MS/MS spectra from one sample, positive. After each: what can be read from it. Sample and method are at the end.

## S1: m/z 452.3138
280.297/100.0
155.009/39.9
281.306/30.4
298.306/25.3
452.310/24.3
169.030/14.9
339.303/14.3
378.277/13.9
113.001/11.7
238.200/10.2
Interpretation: The ion is C22H47NO6P+. This scan alone may not settle the call. RT = 9.3 min

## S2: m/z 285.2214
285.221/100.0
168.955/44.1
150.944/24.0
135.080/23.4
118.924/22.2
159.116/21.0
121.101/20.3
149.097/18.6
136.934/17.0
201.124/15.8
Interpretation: Ion formula probably C20H29O+. Some main peaks are unassigned, so the spectrum may be mixed. RT = 10.5 min

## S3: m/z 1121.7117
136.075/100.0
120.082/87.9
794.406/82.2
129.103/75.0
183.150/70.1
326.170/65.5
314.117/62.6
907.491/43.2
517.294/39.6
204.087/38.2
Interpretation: Low-mass fragments fit 120.082 C8H10N+. Often a marker: 120.082 (phenylalanine immonium); isomers are possible. Formula: undetermined. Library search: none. RT = 7.8 min

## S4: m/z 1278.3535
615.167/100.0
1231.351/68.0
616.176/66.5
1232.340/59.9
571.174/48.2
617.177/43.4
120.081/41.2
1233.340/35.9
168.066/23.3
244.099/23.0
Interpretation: Precursor loses CH3NO to 1233.340. Low-mass fragments fit 120.081 C8H10N+. Often a marker: 120.081 (phenylalanine immonium); isomers are possible. Formula: undetermined. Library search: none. RT = 7.6 min

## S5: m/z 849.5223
313.272/100.0 C19H37O3+
169.027/73.1 C4H10O5P+
407.253/26.9
314.277/23.2
187.036/10.3 C4H12O6P+
112.998/9.6
170.031/8.0
408.256/5.5
123.123/3.8
240.234/3.6
Interpretation: Ion formula probably C40H83O14P2+. RT = 10.0 min.
Chance of each structure for C20H41O7P [2M+H]+: CCCCCCCCCCCCCCCC(=O)OCC(O)COP(=O)(O)OC 30%; none of these 70%

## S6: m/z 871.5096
447.249/100.0
169.028/24.0
313.273/23.1 C19H37O3+
448.253/14.6
337.273/14.5
407.252/8.3
113.000/7.2
314.280/6.5
187.036/5.7
263.235/4.7
Interpretation: Ion formula probably C40H82NaO14P2+. RT = 10.0 min

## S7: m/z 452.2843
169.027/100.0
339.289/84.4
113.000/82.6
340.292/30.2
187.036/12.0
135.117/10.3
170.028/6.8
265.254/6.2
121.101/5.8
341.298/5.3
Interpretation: Low-mass fragments fit 135.117 C10H15+. Formula: undetermined. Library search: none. RT = 10.2 min

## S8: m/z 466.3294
184.072/100.0 C5H15NO4P+
104.108/43.8 C5H14NO+
464.310/42.6
125.000/26.3 C2H6O4P+
181.024/22.4
152.053/18.9
185.073/17.2
240.099/14.7 C8H19NO5P+
295.035/11.6
240.143/10.4
Interpretation: Likely the lipid LPC O-15:1 (C23H48NO6P, [M+H]+). RT = 8.3 min

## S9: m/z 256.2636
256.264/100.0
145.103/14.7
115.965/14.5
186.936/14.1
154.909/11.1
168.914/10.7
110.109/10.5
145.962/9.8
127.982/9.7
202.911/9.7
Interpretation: Ion formula probably C16H34NO+. This scan alone may not settle the call. RT = 10.6 min

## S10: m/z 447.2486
169.026/100.0
113.000/81.9
337.273/66.4 C19H38NaO3+
338.272/19.5
447.244/17.6 C20H41NaO7P+ (precursor)
109.101/15.8 C8H13+
263.235/14.6 C16H32NaO+
121.101/14.6 C9H13+
123.117/12.5 C9H15+
313.275/10.0 C19H37O3+
Interpretation: [M+Na]+ of C20H41O7P; a weak lead is CCCCCCCCCCCCCCCC(=O)OCC(O)COP(=O)(O)OC or something close to it. RT = 9.8 min.
Chance of each structure for C20H41O7P [M+Na]+: CCCCCCCCCCCCCCCC(=O)OCC(O)COP(=O)(O)OC 54%; none of these 46%

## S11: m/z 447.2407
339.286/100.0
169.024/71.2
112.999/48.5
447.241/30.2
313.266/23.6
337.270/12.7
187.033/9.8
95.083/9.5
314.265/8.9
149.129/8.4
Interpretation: Low-mass fragments fit 169.024 C6H5N2O4+. Formula: undetermined. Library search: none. RT = 10.6 min

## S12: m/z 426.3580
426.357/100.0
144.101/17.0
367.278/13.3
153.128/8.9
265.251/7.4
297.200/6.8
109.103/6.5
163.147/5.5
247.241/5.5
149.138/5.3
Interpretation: Ion formula probably C25H48NO4+. RT = 9.4 min

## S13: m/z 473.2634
473.264/100.0 C22H43NaO7P+ (precursor)
134.981/33.7 CH5NaO4P+
339.290/31.4
209.019/17.1 C4H11NaO6P+
340.290/12.2
379.284/12.1 C21H40NaO4+ (CH3O3P lost)
113.000/9.6
341.301/8.1
169.027/7.6
455.249/6.6
Interpretation: [M+Na]+ of C22H43O7P; a weak lead is CCCCCCCCC=CCCCCCCCC(=O)OCC(O)COP(=O)(O)OC or something close to it. Class: Glycerophospholipids. RT = 10.7 min.
Chance of each structure for C22H43O7P [M+Na]+: CCCCCCCCC=CCCCCCCCC(=O)OCC(O)COP(=O)(O)OC 52%; CCCCCCCCC=CCCCCCCCC(=O)OC(CO)COP(=O)(O)OC 9%; (2-methoxy-3-phosphonooxypropyl) (Z)-octadec-9-enoate, CCCCCCCCC=CCCCCCCCC(=O)OCC(COP(=O)(O)O)OC 3%; none of these 36%

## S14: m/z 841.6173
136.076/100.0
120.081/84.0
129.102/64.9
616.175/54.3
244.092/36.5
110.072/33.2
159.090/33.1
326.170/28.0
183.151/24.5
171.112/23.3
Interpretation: Low-mass fragments fit 120.081 C8H10N+. Often a marker: 120.081 (phenylalanine immonium); isomers are possible. Formula: undetermined. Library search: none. RT = 7.6 min

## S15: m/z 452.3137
280.300/100.0 C19H38N+
298.309/36.2 C19H40NO+
452.320/20.6
281.303/16.9
339.276/15.5
169.030/13.0
121.102/10.9 C9H13+
359.252/10.1
161.063/9.4
342.303/9.3 C20H40NO3+
Interpretation: C22H47NO6P+; most likely C22H46NO6P as [M+H]+. No structure assigned. Class: Glycerophospholipids. This scan alone may not settle the call. RT = 9.3 min

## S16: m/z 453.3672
210.186/100.0 C13H24NO+
211.188/18.3
227.212/18.0 C13H27N2O+
228.212/8.7
163.147/7.3 C12H19+
209.202/6.7 C13H25N2+
436.351/5.3
193.158/5.2 C13H21O+
417.348/4.9 C26H45N2O2+ (2 H2O lost)
229.202/4.6
Interpretation: Ion formula probably C26H49N2O4+. This scan alone may not settle the call. RT = 7.7 min

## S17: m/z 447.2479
337.272/100.0 C19H38NaO3+
169.026/96.1
112.999/81.3
313.274/45.8 C19H37O3+
447.245/40.4 C20H41NaO7P+ (precursor)
338.278/24.6
187.035/23.8
134.983/21.4 CH5NaO4P+
263.240/17.5
175.147/16.4
Interpretation: [M+Na]+ of C20H41O7P; a weak lead is CCCCCCCCCCCCCCCC(=O)OCC(O)COP(=O)(O)OC or something close to it. RT = 9.9 min.
Chance of each structure for C20H41O7P [M+Na]+: CCCCCCCCCCCCCCCC(=O)OCC(O)COP(=O)(O)OC 55%; none of these 45%

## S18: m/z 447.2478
113.000/100.0
447.245/92.9 C20H41NaO7P+ (precursor)
337.274/79.0 C19H38NaO3+
169.026/76.6
313.275/47.4 C19H37O3+
134.983/29.7 CH5NaO4P+
121.099/19.9
338.279/19.3
263.235/17.8 C16H32NaO+
209.019/17.2 C4H11NaO6P+
Interpretation: [M+Na]+ of C20H41O7P; a weak lead is CCCCCCCCCCCCCCCC(=O)OCC(O)COP(=O)(O)OC or something close to it. RT = 10.0 min.
Chance of each structure for C20H41O7P [M+Na]+: CCCCCCCCCCCCCCCC(=O)OCC(O)COP(=O)(O)OC 54%; none of these 46%

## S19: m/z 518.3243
184.074/100.0 C5H15NO4P+
104.108/17.5 C5H14NO+
518.325/14.1 C26H49NO7P+ (precursor)
185.076/8.2
125.002/6.1
105.107/4.7
500.313/4.2 C26H47NO6P+ (H2O lost)
Interpretation: C26H49NO7P+; most likely C26H48NO7P as [M+H]+. No structure assigned. Class: Glycerophospholipids. RT = 8.2 min

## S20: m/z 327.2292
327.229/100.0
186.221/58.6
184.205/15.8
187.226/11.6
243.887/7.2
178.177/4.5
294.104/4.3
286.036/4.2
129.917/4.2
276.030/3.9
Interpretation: The ion is C20H32NaO2+. Another ion of the same compound would help confirm this. RT = 10.2 min

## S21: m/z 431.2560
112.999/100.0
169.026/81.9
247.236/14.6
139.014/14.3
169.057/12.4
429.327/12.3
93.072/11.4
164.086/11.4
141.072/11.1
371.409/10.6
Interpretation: Formula: undetermined. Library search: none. RT = 10.1 min

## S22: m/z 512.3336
184.076/100.0 C12H10NO+
104.107/33.9 C5H14NO+
512.331/26.7 C24H51NO8P+ (precursor)
185.079/16.0
125.002/12.8
136.062/12.7
223.946/11.8
152.087/11.6
478.412/11.5
339.217/11.3
Interpretation: Ion formula probably C24H51NO8P+. RT = 8.2 min

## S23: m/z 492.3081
184.073/100.0 C5H15NO4P+
104.105/25.0
166.066/12.4 C12H8N+
124.999/11.0 C2H6O4P+
185.081/9.5 C9H13O4+
492.302/8.4
425.019/8.2
193.143/7.9 C9H21O4+
431.225/7.9
168.028/7.8 C7H6NO4+
Interpretation: Tentatively the lipid LPC 16:2 (C24H46NO7P, [M+H]+). RT = 8.1 min

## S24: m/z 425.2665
313.274/100.0 C19H37O3+
169.026/99.6 C4H10O5P+
113.000/71.8 CH6O4P+
314.278/24.4
109.102/9.4 C8H13+
239.239/9.3 C16H31O+
187.037/8.0 C4H12O6P+
170.029/6.4
257.246/5.7 C16H33O2+
95.085/5.5 C7H11+
Interpretation: [M+H]+ of C20H41O7P; a weak lead is CCCCCCCCCCCCCCCC(=O)OCC(O)COP(=O)(O)OC or something close to it. Class: Glycerophospholipids. RT = 9.9 min.
Chance of each structure for C20H41O7P [M+H]+: CCCCCCCCCCCCCCCC(=O)OCC(O)COP(=O)(O)OC 61%; CCCCCCCCCCCCCCCC(=O)OC(CO)COP(=O)(O)OC (in silico) 5%; none of these 34%

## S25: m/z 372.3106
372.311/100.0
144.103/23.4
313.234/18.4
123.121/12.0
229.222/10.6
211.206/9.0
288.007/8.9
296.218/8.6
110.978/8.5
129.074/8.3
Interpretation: Ion formula probably C21H42NO4+. RT = 8.3 min

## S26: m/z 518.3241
184.073/100.0 C5H15NO4P+
457.226/53.6
104.107/28.3 C5H14NO+
518.330/21.6 C26H49NO7P+ (precursor)
185.078/19.5
311.266/13.2
458.236/11.6
323.224/10.7 C19H31O4+
193.008/10.2
335.100/9.1
Interpretation: Tentatively the lipid LPC 18:3 (C26H48NO7P, [M+H]+). RT = 8.3 min

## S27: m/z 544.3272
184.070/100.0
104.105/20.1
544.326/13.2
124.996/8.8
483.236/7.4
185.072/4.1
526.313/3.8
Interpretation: The ion is C26H50NNaO7P+. Class: Glycerophospholipids. What was isolated is the M+2 isotope of that ion. RT = 8.6 min

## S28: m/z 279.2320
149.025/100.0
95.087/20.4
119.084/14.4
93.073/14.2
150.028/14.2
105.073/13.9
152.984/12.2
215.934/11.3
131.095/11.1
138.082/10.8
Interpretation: Ion formula probably C18H31O2+. Some main peaks are unassigned, so the spectrum may be mixed. RT = 10.7 min

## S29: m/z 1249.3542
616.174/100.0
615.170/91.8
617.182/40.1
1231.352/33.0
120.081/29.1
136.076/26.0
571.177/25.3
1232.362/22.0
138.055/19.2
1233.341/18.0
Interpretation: Precursor loses H2O to 1231.352. Low-mass fragments fit 120.081 C8H10N+. Often a marker: 120.081 (phenylalanine immonium); isomers are possible. Formula: undetermined. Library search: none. RT = 7.5 min

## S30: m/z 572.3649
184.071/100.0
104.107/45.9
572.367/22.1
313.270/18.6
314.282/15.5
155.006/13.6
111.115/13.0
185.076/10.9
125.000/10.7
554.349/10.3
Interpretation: Ion formula probably C30H55NO7P+. RT = 9.2 min

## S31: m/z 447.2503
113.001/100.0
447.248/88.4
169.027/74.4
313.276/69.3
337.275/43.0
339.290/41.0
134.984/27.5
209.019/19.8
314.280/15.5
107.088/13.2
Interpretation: Formula: undetermined. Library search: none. RT = 10.1 min

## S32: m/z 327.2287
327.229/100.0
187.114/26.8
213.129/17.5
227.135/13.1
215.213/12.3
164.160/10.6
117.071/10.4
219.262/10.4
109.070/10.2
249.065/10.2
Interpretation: The ion is C20H32NaO2+. Another ion of the same compound would help confirm this. Some main peaks are unassigned, so the spectrum may be mixed. RT = 9.9 min

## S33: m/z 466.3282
184.074/100.0 C5H15NO4P+
104.107/93.4 C5H14NO+
466.332/37.6 C23H49NO6P+ (precursor)
125.000/37.4 C2H6O4P+
166.065/11.6
98.982/9.1
105.108/7.3
407.251/6.7
185.074/6.1
464.333/5.2
Interpretation: Tentatively the lipid LPC O-15:1 (C23H48NO6P, [M+H]+). RT = 8.2 min

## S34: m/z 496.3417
184.073/100.0 C5H15NO4P+
104.106/25.1 C5H14NO+
313.276/13.9 C19H37O3+
185.080/10.5 C9H13O4+
199.003/7.4
402.309/7.4
240.104/7.2
418.049/7.1
166.062/7.0 C5H13NO3P+
417.695/7.0
Interpretation: Ion formula probably C24H51NO7P+. Class: Glycerophospholipids. RT = 9.4 min

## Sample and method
Source: Homo sapiens
Mass spectrometer: maXis
Method: aqueous extract, maXis
Material: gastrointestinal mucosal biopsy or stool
Title: Human dataset
Keywords: Human, Gastrointestinal tract
MassIVE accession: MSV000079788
